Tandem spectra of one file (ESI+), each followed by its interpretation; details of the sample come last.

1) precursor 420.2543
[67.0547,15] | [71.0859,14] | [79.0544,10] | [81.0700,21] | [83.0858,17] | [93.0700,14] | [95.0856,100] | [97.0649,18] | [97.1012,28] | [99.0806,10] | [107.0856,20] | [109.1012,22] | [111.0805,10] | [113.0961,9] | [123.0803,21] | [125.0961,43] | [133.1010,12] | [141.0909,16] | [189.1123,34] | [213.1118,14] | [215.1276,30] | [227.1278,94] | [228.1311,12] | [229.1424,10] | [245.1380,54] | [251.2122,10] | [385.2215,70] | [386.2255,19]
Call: By mass alone: 133.1010 C10H13+, 109.1012 C8H13+, 107.0856 C8H11+, 97.1012 C7H13+, 95.0856 C7H11+, 93.0700 C7H9+, 83.0858 C6H11+, 81.0700 C6H9+, 79.0544 C6H7+, 71.0859 C5H11+, 67.0547 C5H7+. No confident formula. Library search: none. RT = 3.0 min

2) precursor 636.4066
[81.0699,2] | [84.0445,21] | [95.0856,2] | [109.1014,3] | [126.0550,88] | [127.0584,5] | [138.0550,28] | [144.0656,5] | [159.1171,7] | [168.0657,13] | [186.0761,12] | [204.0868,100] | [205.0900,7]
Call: By mass alone: 159.1171 C12H15+, 144.0656 C6H10NO3+, 84.0445 C4H6NO+. No confident formula. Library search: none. RT = 3.0 min

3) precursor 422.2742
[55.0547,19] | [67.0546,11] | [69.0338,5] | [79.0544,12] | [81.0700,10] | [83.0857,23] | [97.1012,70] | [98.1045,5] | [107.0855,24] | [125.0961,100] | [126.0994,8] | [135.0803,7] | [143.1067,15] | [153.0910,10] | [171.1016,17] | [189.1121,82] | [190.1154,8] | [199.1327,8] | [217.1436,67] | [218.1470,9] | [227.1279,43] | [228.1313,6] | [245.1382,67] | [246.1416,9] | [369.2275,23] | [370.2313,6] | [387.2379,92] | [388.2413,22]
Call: Tentative composition C20H40NO8+. RT = 3.0 min.
Annotated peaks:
- 387.2379: C20H35O7+ loss of H2O + NH3
- 369.2275: C20H33O6+ loss of 2 H2O + NH3
- 245.1382: C12H21O5+
- 227.1279: C12H19O4+
- 217.1436: C11H21O4+
- 199.1327: C11H19O3+
- 189.1121: C9H17O4+
- 171.1016: C9H15O3+
- 153.0910: C9H13O2+
- 143.1067: C8H15O2+
- 135.0803: C9H11O+
- 125.0961: C8H13O+
- 107.0855: C8H11+
- 97.1012: C7H13+
- 83.0857: C6H11+
- 81.0700: C6H9+
- 79.0544: C6H7+
- 69.0338: C4H5O+
- 67.0546: C5H7+
- 55.0547: C4H7+

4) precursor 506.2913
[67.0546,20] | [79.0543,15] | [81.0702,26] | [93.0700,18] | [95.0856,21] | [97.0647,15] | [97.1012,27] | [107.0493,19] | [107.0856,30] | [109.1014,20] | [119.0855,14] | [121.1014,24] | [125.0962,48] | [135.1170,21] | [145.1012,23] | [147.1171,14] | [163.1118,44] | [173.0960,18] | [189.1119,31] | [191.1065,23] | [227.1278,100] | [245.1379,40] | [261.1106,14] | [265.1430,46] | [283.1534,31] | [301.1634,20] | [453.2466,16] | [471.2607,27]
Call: Tentative composition C26H45NNaO5S+. Another ion of the same compound would help confirm this. (p = 0.55). RT = 3.0 min.
Annotated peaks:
- 301.1634: C16H24NNaO3+•
- 245.1379: C12H21O5+
- 227.1278: C12H19O4+
- 191.1065: C12H15O2+
- 189.1119: C9H17O4+
- 173.0960: C12H13O+
- 163.1118: C11H15O+
- 147.1171: C11H15+
- 145.1012: C11H13+
- 135.1170: C10H15+
- 125.0962: C8H13O+
- 121.1014: C9H13+
- 119.0855: C9H11+
- 109.1014: C8H13+
- 107.0856: C8H11+
- 107.0493: C7H7O+
- 97.1012: C7H13+
- 97.0647: C6H9O+
- 95.0856: C7H11+
- 93.0700: C7H9+
- 81.0702: C6H9+
- 79.0543: C6H7+
- 67.0546: C5H7+

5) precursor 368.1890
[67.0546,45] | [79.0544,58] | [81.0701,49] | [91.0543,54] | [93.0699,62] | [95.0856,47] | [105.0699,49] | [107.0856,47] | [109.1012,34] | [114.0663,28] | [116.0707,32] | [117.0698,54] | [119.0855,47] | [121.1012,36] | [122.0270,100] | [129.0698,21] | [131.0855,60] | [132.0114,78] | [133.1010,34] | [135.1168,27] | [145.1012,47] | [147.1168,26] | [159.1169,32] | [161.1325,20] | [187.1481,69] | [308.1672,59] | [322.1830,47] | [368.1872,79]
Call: Likely formula C19H29NO4S ([M+H]+, ion C19H30NO4S+). (p = 0.79). RT = 3.1 min.
Annotated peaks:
- 368.1872: C19H30NO4S+ precursor
- 322.1830: C18H28NO2S+ loss of CH2O2
- 308.1672: C17H26NO2S+ loss of C2H4O2
- 187.1481: C14H19+
- 161.1325: C12H17+
- 159.1169: C12H15+
- 147.1168: C11H15+
- 145.1012: C11H13+
- 135.1168: C10H15+
- 133.1010: C10H13+
- 132.0114: C4H6NO2S+
- 131.0855: C10H11+
- 129.0698: C10H9+
- 122.0270: C3H8NO2S+
- 121.1012: C9H13+
- 119.0855: C9H11+
- 117.0698: C9H9+
- 116.0707: C5H10NO2+
- 109.1012: C8H13+
- 107.0856: C8H11+
- 105.0699: C8H9+
- 95.0856: C7H11+
- 93.0699: C7H9+
- 91.0543: C7H7+
- 81.0701: C6H9+
- 79.0544: C6H7+
- 67.0546: C5H7+

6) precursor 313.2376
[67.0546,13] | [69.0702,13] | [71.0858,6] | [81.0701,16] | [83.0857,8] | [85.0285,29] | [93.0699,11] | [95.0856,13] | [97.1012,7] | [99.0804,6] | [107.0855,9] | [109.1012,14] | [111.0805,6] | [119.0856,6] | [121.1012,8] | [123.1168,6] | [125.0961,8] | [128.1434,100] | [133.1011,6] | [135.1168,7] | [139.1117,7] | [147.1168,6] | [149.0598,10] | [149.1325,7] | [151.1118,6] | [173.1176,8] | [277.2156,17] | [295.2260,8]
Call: Likely formula C18H32O4 ([M+H]+, ion C18H33O4+). This scan alone may not settle the call. (p = 0.79). RT = 3.0 min.
Annotated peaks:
- 295.2260: C18H31O3+ loss of H2O
- 277.2156: C18H29O2+ loss of 2 H2O
- 173.1176: C9H17O3+
- 151.1118: C10H15O+
- 149.1325: C11H17+
- 149.0598: C9H9O2+
- 147.1168: C11H15+
- 139.1117: C9H15O+
- 135.1168: C10H15+
- 133.1011: C10H13+
- 125.0961: C8H13O+
- 123.1168: C9H15+
- 121.1012: C9H13+
- 119.0856: C9H11+
- 111.0805: C7H11O+
- 109.1012: C8H13+
- 107.0855: C8H11+
- 99.0804: C6H11O+
- 97.1012: C7H13+
- 95.0856: C7H11+
- 93.0699: C7H9+
- 85.0285: C4H5O2+
- 83.0857: C6H11+
- 81.0701: C6H9+
- 71.0858: C5H11+
- 69.0702: C5H9+
- 67.0546: C5H7+

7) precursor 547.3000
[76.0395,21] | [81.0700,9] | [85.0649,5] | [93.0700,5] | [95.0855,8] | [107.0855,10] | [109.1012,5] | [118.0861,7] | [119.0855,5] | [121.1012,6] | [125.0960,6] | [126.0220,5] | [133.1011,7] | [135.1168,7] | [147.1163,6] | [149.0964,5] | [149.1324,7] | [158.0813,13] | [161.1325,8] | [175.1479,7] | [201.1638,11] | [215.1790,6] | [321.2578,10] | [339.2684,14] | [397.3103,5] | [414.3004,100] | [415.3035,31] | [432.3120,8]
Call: Tentatively CC(CCC(=O)NCC(=O)O)C1CCC2C3C(O)CC4CC(OS(=O)(=O)O)CCC4(C)C3CCC12C or a related isomer (C26H43NO8S, [M+NH4]+). (p = 0.50). RT = 3.0 min.
Annotated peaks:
- 432.3120: C23H46NO4S+
- 339.2684: C24H35O+
- 215.1790: C16H23+
- 201.1638: C15H21+
- 175.1479: C13H19+
- 161.1325: C12H17+
- 158.0813: C7H12NO3+
- 149.1324: C11H17+
- 149.0964: C10H13O+
- 147.1163: C11H15+
- 135.1168: C10H15+
- 133.1011: C10H13+
- 126.0220: C2H8NO3S+
- 125.0960: C8H13O+
- 121.1012: C9H13+
- 119.0855: C9H11+
- 118.0861: C5H12NO2+
- 109.1012: C8H13+
- 107.0855: C8H11+
- 95.0855: C7H11+
- 93.0700: C7H9+
- 85.0649: C5H9O+
- 81.0700: C6H9+
- 76.0395: C2H6NO2+
Candidates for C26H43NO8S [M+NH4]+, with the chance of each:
- CC(CCC(=O)NCC(=O)O)C1CCC2C3C(O)CC4CC(OS(=O)(=O)O)CCC4(C)C3CCC12C 0.13
- glycochenodeoxycholic acid 7-sulfate, CC(CCC(=O)NCC(=O)O)C1CCC2C3C(OS(=O)(=O)O)CC4CC(O)CCC4(C)C3CCC12C 0.06
- something else 0.81

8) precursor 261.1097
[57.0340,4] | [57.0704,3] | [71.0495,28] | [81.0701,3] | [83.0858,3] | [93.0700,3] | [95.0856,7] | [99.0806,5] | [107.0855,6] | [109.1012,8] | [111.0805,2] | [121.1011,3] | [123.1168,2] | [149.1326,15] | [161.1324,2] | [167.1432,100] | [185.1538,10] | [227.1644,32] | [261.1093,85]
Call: Ion formula C13H18NaO4+; adduct and structure open. Another ion of the same compound would help confirm this. Much of the strong signal is not assigned to this ion. RT = 3.1 min

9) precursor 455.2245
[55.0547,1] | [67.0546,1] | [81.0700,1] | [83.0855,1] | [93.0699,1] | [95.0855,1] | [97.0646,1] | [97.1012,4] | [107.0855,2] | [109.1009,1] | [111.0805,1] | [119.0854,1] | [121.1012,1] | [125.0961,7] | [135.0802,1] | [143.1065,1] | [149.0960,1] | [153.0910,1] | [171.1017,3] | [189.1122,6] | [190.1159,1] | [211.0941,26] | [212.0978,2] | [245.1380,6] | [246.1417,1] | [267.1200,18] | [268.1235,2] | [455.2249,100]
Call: Tentative composition C21H36NaO9+. RT = 3.1 min.
Annotated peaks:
- 455.2249: C21H36NaO9+ precursor
- 267.1200: C12H20NaO5+
- 245.1380: C12H21O5+
- 211.0941: C9H16NaO4+
- 189.1122: C9H17O4+
- 171.1017: C9H15O3+
- 125.0961: C8H13O+
- 107.0855: C8H11+
- 97.1012: C7H13+
- 81.0700: C6H9+

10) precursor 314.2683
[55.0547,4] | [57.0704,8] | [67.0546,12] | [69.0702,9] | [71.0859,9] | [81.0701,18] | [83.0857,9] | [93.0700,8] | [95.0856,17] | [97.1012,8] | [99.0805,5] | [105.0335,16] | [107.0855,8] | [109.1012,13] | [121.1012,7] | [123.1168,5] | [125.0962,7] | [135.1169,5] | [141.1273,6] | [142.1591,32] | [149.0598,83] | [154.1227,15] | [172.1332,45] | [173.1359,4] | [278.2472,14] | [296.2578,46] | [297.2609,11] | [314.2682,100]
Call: Ion formula C18H36NO3+; adduct and structure open. (p = 0.99). RT = 3.1 min.
Annotated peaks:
- 314.2682: C18H36NO3+ precursor
- 296.2578: C18H34NO2+ loss of H2O
- 278.2472: C18H32NO+ loss of 2 H2O
- 172.1332: C9H18NO2+
- 154.1227: C9H16NO+
- 142.1591: C9H20N+
- 141.1273: C9H17O+
- 135.1169: C10H15+
- 125.0962: C8H13O+
- 123.1168: C9H15+
- 121.1012: C9H13+
- 109.1012: C8H13+
- 107.0855: C8H11+
- 105.0335: C7H5O+
- 99.0805: C6H11O+
- 97.1012: C7H13+
- 95.0856: C7H11+
- 93.0700: C7H9+
- 83.0857: C6H11+
- 81.0701: C6H9+
- 71.0859: C5H11+
- 69.0702: C5H9+
- 67.0546: C5H7+
- 57.0704: C4H9+
- 55.0547: C4H7+

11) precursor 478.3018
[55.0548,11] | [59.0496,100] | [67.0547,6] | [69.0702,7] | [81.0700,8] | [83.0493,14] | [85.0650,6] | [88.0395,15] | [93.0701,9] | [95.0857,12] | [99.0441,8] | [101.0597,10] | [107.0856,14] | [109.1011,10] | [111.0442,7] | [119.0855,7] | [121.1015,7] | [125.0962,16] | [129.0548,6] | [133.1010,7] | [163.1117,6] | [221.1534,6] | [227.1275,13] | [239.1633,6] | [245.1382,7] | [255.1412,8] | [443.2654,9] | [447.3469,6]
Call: Likely formula C23H40O9 ([M+NH4]+, ion C23H44NO9+). (p = 0.85). RT = 3.1 min.
Annotated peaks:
- 443.2654: C23H39O8+ loss of H2O + NH3
- 245.1382: C12H21O5+
- 239.1633: C14H23O3+
- 227.1275: C12H19O4+
- 221.1534: C14H21O2+
- 163.1117: C11H15O+
- 133.1010: C10H13+
- 129.0548: C6H9O3+
- 125.0962: C8H13O+
- 121.1015: C9H13+
- 119.0855: C9H11+
- 111.0442: C6H7O2+
- 109.1011: C8H13+
- 107.0856: C8H11+
- 101.0597: C5H9O2+
- 99.0441: C5H7O2+
- 95.0857: C7H11+
- 93.0701: C7H9+
- 85.0650: C5H9O+
- 83.0493: C5H7O+
- 81.0700: C6H9+
- 69.0702: C5H9+
- 67.0547: C5H7+
- 59.0496: C3H7O+
- 55.0548: C4H7+

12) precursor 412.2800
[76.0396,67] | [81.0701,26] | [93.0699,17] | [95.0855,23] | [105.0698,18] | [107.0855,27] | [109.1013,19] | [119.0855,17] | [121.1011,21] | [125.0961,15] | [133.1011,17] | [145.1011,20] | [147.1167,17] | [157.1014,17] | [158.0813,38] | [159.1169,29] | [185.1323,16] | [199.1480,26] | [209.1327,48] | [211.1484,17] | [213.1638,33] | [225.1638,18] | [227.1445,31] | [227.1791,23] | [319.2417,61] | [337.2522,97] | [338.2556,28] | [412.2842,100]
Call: By mass alone: 159.1169 C12H15+, 157.1014 C12H13+, 147.1167 C11H15+, 145.1011 C11H13+, 133.1011 C10H13+, 121.1011 C9H13+, 119.0855 C9H11+, 109.1013 C8H13+, 107.0855 C8H11+, 105.0698 C8H9+, 95.0855 C7H11+, 93.0699 C7H9+, 81.0701 C6H9+, 76.0396 C2H6NO2+. No confident formula. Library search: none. RT = 3.0 min

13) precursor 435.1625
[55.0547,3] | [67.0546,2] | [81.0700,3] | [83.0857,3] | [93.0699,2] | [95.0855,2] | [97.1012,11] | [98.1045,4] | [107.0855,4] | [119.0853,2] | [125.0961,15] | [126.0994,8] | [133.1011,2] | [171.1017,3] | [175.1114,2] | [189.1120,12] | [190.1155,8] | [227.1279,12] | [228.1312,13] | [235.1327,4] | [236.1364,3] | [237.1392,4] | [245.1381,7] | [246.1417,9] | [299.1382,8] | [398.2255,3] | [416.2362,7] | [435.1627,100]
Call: Likely formula C20H28O9 ([M+Na]+, ion C20H28NaO9+). Another ion of the same compound would help confirm this. (p = 0.80). RT = 3.1 min.
Annotated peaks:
- 435.1627: C20H28NaO9+ precursor
- 246.1417: C19H18+•
- 245.1381: C12H21O5+
- 235.1327: C14H19O3+
- 227.1279: C12H19O4+
- 189.1120: C9H17O4+
- 175.1114: C12H15O+
- 171.1017: C9H15O3+
- 133.1011: C10H13+
- 125.0961: C8H13O+
- 119.0853: C9H11+
- 107.0855: C8H11+
- 97.1012: C7H13+
- 95.0855: C7H11+
- 93.0699: C7H9+
- 83.0857: C6H11+
- 81.0700: C6H9+
- 67.0546: C5H7+
- 55.0547: C4H7+

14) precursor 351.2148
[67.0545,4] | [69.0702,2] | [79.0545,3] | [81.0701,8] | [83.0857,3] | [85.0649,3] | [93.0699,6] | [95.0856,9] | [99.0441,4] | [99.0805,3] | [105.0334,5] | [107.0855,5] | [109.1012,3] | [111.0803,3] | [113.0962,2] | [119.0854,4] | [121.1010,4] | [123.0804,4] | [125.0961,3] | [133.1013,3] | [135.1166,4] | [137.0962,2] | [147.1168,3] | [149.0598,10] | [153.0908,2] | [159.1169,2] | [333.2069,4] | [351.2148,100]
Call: Tentative composition C18H32NaO5+. (p = 0.56). RT = 3.1 min.
Annotated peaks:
- 351.2148: C18H32NaO5+ precursor
- 159.1169: C12H15+
- 153.0908: C9H13O2+
- 149.0598: C9H9O2+
- 147.1168: C11H15+
- 137.0962: C9H13O+
- 135.1166: C10H15+
- 133.1013: C10H13+
- 125.0961: C8H13O+
- 123.0804: C8H11O+
- 121.1010: C9H13+
- 119.0854: C9H11+
- 113.0962: C7H13O+
- 111.0803: C7H11O+
- 109.1012: C8H13+
- 107.0855: C8H11+
- 105.0334: C7H5O+
- 99.0805: C6H11O+
- 99.0441: C5H7O2+
- 95.0856: C7H11+
- 93.0699: C7H9+
- 85.0649: C5H9O+
- 83.0857: C6H11+
- 81.0701: C6H9+
- 79.0545: C6H7+
- 69.0702: C5H9+
- 67.0545: C5H7+

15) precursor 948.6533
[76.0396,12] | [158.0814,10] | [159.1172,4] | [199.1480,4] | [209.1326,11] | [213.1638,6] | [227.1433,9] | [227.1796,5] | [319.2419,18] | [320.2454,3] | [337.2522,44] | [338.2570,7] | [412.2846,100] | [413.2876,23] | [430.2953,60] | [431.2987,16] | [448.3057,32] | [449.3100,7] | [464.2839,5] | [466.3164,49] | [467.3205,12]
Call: [2M+NH4]+ of C26H43NO6; probably glycocholic acid, CC(CCC(=O)NCC(=O)O)C1CCC2C3C(O)CC4CC(O)CCC4(C)C3CC(O)C12C or a near isomer. Another ion of the same compound would help confirm this. (p = 0.87). RT = 3.0 min.
Annotated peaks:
- 466.3164: C26H44NO6+
- 464.2839: C22H42NO9+
- 448.3057: C26H42NO5+
- 430.2953: C26H40NO4+
- 412.2846: C26H38NO3+
- 337.2522: C24H33O+
- 319.2419: C24H31+
- 227.1796: C17H23+
- 227.1433: C16H19O+
- 213.1638: C16H21+
- 209.1326: C16H17+
- 199.1480: C15H19+
- 159.1172: C12H15+
- 158.0814: C7H12NO3+
- 76.0396: C2H6NO2+

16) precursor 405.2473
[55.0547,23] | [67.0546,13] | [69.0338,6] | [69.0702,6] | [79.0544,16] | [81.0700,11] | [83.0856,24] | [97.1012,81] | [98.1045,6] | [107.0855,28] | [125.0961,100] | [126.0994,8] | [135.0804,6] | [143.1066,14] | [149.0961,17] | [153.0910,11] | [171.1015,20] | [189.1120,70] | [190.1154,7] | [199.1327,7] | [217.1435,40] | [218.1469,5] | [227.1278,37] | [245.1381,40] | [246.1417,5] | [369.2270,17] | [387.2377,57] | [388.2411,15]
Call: Tentative composition C20H37O8+. RT = 3.0 min.
Annotated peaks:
- 387.2377: C20H35O7+ loss of H2O
- 369.2270: C20H33O6+ loss of 2 H2O
- 245.1381: C12H21O5+
- 227.1278: C12H19O4+
- 217.1435: C11H21O4+
- 199.1327: C11H19O3+
- 189.1120: C9H17O4+
- 171.1015: C9H15O3+
- 153.0910: C9H13O2+
- 149.0961: C10H13O+
- 143.1066: C8H15O2+
- 135.0804: C9H11O+
- 125.0961: C8H13O+
- 107.0855: C8H11+
- 97.1012: C7H13+
- 83.0856: C6H11+
- 81.0700: C6H9+
- 79.0544: C6H7+
- 69.0702: C5H9+
- 69.0338: C4H5O+
- 67.0546: C5H7+
- 55.0547: C4H7+

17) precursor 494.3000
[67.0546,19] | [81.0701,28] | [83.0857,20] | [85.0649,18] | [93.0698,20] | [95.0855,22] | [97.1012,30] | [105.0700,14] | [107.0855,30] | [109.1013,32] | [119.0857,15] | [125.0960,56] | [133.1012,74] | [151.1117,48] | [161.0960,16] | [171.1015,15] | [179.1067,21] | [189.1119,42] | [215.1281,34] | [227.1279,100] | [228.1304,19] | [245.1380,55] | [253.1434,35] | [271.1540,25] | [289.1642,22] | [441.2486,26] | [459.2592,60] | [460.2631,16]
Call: By mass alone: 133.1012 C10H13+, 119.0857 C9H11+, 109.1013 C8H13+, 107.0855 C8H11+, 105.0700 C8H9+, 97.1012 C7H13+, 95.0855 C7H11+, 93.0698 C7H9+, 83.0857 C6H11+, 81.0701 C6H9+, 67.0546 C5H7+. No confident formula. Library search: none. RT = 3.0 min

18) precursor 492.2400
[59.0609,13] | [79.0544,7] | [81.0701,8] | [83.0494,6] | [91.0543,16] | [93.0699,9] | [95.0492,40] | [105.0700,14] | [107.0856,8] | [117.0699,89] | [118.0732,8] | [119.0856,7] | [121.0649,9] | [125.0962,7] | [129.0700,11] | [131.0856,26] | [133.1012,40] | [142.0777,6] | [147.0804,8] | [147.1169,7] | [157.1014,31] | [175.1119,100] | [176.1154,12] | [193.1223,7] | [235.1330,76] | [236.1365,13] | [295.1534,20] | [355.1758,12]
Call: Tentative composition C22H38NO11+. This scan alone may not settle the call. (p = 0.63). RT = 3.1 min.
Annotated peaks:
- 355.1758: C18H27O7+
- 295.1534: C16H23O5+
- 235.1330: C14H19O3+
- 193.1223: C12H17O2+
- 175.1119: C12H15O+
- 157.1014: C12H13+
- 147.1169: C11H15+
- 147.0804: C10H11O+
- 133.1012: C10H13+
- 131.0856: C10H11+
- 129.0700: C10H9+
- 125.0962: C8H13O+
- 121.0649: C8H9O+
- 119.0856: C9H11+
- 117.0699: C9H9+
- 107.0856: C8H11+
- 105.0700: C8H9+
- 95.0492: C6H7O+
- 93.0699: C7H9+
- 91.0543: C7H7+
- 83.0494: C5H7O+
- 81.0701: C6H9+
- 79.0544: C6H7+

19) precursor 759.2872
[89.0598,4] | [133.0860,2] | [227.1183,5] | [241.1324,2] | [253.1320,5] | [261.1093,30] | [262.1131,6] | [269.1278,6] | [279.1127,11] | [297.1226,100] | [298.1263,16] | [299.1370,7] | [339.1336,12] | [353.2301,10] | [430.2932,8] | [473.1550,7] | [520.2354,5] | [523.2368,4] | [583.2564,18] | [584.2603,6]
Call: Likely formula C39H42N4O12 ([M+H]+, ion C39H43N4O12+). Likely class: Tetrapyrroles and derivatives. (p = 0.85). RT = 3.0 min.
Annotated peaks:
- 583.2564: C33H35N4O6+
- 339.1336: C19H19N2O4+
- 297.1226: C17H17N2O3+
- 279.1127: C17H15N2O2+
- 269.1278: C16H17N2O2+
- 261.1093: C10H17N2O6+
- 253.1320: C16H17N2O+
- 227.1183: C14H15N2O+
- 89.0598: C4H9O2+

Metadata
Organism: Homo sapiens
Acquired on: Q Exactive
Study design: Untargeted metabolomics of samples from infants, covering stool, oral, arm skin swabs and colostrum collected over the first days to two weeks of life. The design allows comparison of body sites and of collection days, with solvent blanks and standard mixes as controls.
Extract: ethanol-water (9:1)
Method: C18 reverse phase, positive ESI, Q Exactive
Time: day 4
Material: feces
